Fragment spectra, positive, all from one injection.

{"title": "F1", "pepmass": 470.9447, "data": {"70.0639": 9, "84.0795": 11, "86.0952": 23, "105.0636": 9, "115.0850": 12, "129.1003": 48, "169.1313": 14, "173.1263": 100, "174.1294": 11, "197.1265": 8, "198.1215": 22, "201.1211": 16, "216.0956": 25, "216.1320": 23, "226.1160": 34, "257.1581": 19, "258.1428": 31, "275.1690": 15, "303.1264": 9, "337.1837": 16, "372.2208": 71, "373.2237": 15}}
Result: Low-mass fragments fit 115.0850 C5H11N2O+, 86.0952 C5H12N+, 84.0795 C5H10N+, 70.0639 C4H8N+. Possible markers: 86.0952 (leucine or isoleucine immonium). Eluted at 176 s.

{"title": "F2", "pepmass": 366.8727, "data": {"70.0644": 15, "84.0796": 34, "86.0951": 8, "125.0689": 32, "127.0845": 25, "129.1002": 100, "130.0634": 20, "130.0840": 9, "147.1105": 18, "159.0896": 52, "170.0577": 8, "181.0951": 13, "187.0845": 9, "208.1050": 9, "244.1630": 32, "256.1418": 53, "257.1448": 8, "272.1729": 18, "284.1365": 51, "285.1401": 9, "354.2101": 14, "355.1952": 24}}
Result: Low-mass fragments fit 86.0951 C5H12N+, 84.0796 C5H10N+, 70.0644 C4H8N+. Possible markers: 84.0796 (lysine or pipecolate immonium). Eluted at 177 s.

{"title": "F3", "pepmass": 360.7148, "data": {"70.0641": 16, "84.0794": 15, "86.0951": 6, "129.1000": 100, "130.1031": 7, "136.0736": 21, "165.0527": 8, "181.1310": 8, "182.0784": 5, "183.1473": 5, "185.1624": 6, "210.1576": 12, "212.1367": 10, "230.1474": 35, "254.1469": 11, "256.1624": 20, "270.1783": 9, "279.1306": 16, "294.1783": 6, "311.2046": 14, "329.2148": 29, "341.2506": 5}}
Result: Low-mass fragments fit 86.0951 C5H12N+, 84.0794 C5H10N+, 70.0641 C4H8N+. Possible markers: 84.0794 (lysine or pipecolate immonium), 70.0641 (proline immonium). Eluted at 177 s.

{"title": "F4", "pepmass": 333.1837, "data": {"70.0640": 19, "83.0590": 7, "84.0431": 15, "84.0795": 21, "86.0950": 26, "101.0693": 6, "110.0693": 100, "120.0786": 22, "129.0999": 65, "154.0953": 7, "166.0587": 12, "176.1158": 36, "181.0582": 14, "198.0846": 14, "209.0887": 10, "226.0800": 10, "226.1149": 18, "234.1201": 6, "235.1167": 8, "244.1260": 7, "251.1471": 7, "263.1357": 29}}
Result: Low-mass fragments fit 101.0693 C4H9N2O+, 86.0950 C5H12N+, 84.0795 C5H10N+, 70.0640 C4H8N+. Possible markers: 86.0950 (leucine or isoleucine immonium), 84.0795 (lysine or pipecolate immonium), 70.0640 (proline immonium). Eluted at 180 s.

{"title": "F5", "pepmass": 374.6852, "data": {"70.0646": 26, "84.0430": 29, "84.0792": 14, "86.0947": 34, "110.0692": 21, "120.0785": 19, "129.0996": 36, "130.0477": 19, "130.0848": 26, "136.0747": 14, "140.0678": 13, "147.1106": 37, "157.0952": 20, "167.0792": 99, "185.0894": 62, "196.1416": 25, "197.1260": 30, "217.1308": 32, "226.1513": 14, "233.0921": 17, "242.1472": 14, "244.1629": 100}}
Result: Low-mass fragments fit 86.0947 C5H12N+, 84.0792 C5H10N+, 70.0646 C4H8N+. Possible markers: 86.0947 (leucine or isoleucine immonium), 70.0646 (proline immonium). Eluted at 182 s.

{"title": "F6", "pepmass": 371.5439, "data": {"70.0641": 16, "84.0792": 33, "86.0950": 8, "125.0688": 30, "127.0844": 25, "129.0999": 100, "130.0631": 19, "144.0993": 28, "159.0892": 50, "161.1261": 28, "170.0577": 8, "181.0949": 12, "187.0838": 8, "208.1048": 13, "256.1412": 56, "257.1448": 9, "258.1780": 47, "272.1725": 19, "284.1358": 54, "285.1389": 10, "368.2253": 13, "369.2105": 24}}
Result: Low-mass fragments fit 86.0950 C5H12N+, 84.0792 C5H10N+, 70.0641 C4H8N+. Possible markers: 84.0792 (lysine or pipecolate immonium), 70.0641 (proline immonium). Eluted at 185 s.

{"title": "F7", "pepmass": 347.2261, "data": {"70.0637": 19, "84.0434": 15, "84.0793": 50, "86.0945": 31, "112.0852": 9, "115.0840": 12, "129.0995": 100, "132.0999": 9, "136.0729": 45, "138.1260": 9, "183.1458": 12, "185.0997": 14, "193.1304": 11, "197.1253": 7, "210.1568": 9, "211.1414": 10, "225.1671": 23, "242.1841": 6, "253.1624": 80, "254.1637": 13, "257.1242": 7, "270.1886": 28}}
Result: Low-mass fragments fit 115.0840 C5H11N2O+, 86.0945 C5H12N+, 84.0793 C5H10N+, 70.0637 C4H8N+. Possible markers: 86.0945 (leucine or isoleucine immonium), 84.0793 (lysine or pipecolate immonium), 70.0637 (proline immonium). Eluted at 187 s.

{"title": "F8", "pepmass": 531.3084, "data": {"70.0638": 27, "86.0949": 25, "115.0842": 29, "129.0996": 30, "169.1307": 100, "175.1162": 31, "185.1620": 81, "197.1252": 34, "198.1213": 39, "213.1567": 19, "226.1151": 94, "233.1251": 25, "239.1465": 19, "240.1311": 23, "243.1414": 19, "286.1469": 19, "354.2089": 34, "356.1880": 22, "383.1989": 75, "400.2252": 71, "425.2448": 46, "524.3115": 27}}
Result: Low-mass fragments fit 115.0842 C5H11N2O+, 86.0949 C5H12N+, 70.0638 C4H8N+. Possible markers: 86.0949 (leucine or isoleucine immonium), 70.0638 (proline immonium). Eluted at 188 s.

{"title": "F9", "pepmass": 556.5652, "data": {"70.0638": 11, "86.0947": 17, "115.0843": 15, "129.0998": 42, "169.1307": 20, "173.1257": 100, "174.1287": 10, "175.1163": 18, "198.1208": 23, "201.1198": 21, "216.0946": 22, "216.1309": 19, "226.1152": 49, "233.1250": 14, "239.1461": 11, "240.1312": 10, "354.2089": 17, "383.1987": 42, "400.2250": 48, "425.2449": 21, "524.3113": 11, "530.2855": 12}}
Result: Low-mass fragments fit 115.0843 C5H11N2O+, 86.0947 C5H12N+, 70.0638 C4H8N+. Possible markers: 86.0947 (leucine or isoleucine immonium). Eluted at 189 s.

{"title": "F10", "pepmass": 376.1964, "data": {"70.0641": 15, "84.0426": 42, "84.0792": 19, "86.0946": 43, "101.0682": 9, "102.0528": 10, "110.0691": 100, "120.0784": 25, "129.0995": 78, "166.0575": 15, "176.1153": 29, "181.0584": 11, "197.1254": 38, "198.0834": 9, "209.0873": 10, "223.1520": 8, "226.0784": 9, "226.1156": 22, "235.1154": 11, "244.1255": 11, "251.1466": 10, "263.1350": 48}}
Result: Low-mass fragments fit 102.0528 C4H8NO2+, 101.0682 C4H9N2O+, 86.0946 C5H12N+, 84.0792 C5H10N+, 70.0641 C4H8N+. Possible markers: 86.0946 (leucine or isoleucine immonium), 84.0792 (lysine or pipecolate immonium), 70.0641 (proline immonium). Eluted at 190 s.

{"title": "F11", "pepmass": 648.3468, "data": {"105.0635": 18, "173.1253": 13, "199.0680": 12, "201.1199": 15, "215.1354": 15, "216.0943": 100, "233.1456": [39, "C10H21N2O4+"], "268.0887": 12, "285.1148": 95, "286.1115": 14, "302.1662": 19, "303.1252": 85, "304.1282": 12, "370.2026": 15, "388.2133": 11, "398.1976": 38, "415.2491": 14, "416.2082": 16, "499.2440": 13, "517.2540": 20, "630.3366": [12, "C27H48N7O10+ (loss of H2O)"], "648.3461": [17, "precursor"]}}
Result: Likely formula C27H49N7O11 ([M+H]+, ion C27H50N7O11+). Eluted at 192 s.

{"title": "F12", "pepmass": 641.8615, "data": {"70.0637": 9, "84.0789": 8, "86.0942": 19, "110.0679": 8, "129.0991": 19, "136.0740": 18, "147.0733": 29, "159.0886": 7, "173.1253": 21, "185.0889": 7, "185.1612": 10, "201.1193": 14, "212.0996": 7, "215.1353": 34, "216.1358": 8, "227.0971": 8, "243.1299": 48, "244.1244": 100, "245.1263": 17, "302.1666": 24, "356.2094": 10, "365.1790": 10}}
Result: Low-mass fragments fit 147.0733 C5H11N2O3+, 86.0942 C5H12N+, 84.0789 C5H10N+, 70.0637 C4H8N+. Possible markers: 86.0942 (leucine or isoleucine immonium). Eluted at 196 s.

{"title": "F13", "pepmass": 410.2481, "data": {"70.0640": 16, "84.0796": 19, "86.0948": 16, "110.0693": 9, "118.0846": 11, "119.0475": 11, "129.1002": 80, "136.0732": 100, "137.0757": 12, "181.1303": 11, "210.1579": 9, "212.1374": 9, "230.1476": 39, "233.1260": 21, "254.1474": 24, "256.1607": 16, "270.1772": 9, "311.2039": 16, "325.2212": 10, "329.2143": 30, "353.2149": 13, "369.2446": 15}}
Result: Low-mass fragments fit 118.0846 C5H12NO2+, 86.0948 C5H12N+, 84.0796 C5H10N+, 70.0640 C4H8N+. Possible markers: 86.0948 (leucine or isoleucine immonium), 84.0796 (lysine or pipecolate immonium), 70.0640 (proline immonium). Eluted at 200 s.

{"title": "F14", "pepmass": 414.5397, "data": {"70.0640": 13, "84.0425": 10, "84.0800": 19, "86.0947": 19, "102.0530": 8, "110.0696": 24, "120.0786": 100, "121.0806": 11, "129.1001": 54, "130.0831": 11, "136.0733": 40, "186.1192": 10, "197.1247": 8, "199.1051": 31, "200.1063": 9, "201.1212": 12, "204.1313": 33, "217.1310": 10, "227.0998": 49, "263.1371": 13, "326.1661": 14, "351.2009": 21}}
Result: Low-mass fragments fit 102.0530 C4H8NO2+, 86.0947 C5H12N+, 84.0800 C5H10N+, 70.0640 C4H8N+. Possible markers: 86.0947 (leucine or isoleucine immonium), 84.0800 (lysine or pipecolate immonium). Eluted at 200 s.

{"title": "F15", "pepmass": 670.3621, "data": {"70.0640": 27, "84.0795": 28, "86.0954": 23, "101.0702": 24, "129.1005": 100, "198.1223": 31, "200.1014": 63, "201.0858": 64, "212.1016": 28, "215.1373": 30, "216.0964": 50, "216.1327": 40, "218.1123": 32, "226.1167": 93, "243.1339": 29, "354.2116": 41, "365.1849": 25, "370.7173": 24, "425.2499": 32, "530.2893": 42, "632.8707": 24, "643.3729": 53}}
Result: Low-mass fragments fit 101.0702 C4H9N2O+, 86.0954 C5H12N+, 84.0795 C5H10N+, 70.0640 C4H8N+. Possible markers: 86.0954 (leucine or isoleucine immonium), 84.0795 (lysine or pipecolate immonium), 70.0640 (proline immonium). Eluted at 201 s.

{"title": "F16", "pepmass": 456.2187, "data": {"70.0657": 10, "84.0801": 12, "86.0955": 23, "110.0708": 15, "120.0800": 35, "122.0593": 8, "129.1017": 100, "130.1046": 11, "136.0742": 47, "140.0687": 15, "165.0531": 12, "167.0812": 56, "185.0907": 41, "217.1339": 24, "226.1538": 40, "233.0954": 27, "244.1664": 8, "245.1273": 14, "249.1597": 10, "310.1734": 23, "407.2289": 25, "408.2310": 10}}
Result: Low-mass fragments fit 86.0955 C5H12N+, 84.0801 C5H10N+, 70.0657 C4H8N+. Possible markers: 86.0955 (leucine or isoleucine immonium). Eluted at 203 s.

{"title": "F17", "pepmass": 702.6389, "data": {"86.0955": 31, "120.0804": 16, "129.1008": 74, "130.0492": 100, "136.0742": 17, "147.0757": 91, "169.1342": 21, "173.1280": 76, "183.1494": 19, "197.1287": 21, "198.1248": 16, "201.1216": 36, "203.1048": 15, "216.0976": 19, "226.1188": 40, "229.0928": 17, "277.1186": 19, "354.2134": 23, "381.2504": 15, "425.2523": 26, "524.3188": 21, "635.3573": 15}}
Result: Low-mass fragments fit 86.0955 C5H12N+. Possible markers: 86.0955 (leucine or isoleucine immonium). Eluted at 205 s.

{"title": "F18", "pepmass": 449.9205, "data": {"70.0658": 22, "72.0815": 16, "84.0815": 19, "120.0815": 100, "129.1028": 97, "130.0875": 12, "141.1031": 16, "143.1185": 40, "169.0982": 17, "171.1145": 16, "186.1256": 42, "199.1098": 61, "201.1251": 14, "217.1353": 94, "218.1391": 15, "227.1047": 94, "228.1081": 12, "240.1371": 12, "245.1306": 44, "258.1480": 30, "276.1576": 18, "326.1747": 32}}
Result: Low-mass fragments fit 84.0815 C5H10N+, 72.0815 C4H10N+, 70.0658 C4H8N+. Possible markers: 84.0815 (lysine or pipecolate immonium), 70.0658 (proline immonium). Eluted at 207 s.

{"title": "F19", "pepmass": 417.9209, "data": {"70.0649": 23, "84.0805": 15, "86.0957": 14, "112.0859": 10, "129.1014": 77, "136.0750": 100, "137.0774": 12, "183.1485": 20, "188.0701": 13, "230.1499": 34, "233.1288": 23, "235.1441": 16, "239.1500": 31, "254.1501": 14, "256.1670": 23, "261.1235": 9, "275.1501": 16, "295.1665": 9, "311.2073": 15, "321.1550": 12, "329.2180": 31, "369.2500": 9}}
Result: Low-mass fragments fit 86.0957 C5H12N+, 84.0805 C5H10N+, 70.0649 C4H8N+. Possible markers: 70.0649 (proline immonium). Eluted at 212 s.

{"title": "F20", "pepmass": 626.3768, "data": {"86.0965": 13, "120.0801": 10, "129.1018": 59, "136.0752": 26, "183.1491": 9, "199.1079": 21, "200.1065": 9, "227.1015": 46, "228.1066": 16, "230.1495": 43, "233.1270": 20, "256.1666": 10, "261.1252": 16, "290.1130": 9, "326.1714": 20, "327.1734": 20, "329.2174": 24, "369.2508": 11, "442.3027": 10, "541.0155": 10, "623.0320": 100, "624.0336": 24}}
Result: Low-mass fragments fit 86.0965 C5H12N+. Eluted at 213 s.

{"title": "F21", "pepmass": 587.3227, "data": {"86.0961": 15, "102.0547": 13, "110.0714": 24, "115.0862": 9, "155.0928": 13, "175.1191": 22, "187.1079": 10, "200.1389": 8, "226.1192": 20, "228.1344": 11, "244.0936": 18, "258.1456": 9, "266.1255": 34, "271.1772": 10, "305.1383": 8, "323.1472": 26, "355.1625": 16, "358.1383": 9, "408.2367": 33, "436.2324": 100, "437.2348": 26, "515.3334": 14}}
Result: Low-mass fragments fit 115.0862 C5H11N2O+, 102.0547 C4H8NO2+, 86.0961 C5H12N+. Eluted at 214 s.

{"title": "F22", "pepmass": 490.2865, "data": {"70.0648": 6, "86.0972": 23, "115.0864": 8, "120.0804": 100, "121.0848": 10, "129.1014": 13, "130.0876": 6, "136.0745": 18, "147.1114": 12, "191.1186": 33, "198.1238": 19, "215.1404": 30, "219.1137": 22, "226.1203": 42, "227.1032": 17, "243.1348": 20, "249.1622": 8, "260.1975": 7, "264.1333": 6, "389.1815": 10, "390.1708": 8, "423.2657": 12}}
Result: Low-mass fragments fit 115.0864 C5H11N2O+, 86.0972 C5H12N+, 70.0648 C4H8N+. Possible markers: 86.0972 (leucine or isoleucine immonium). Eluted at 219 s.

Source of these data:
Organism or sample type: Mus musculus
MS platform: impact
Sample: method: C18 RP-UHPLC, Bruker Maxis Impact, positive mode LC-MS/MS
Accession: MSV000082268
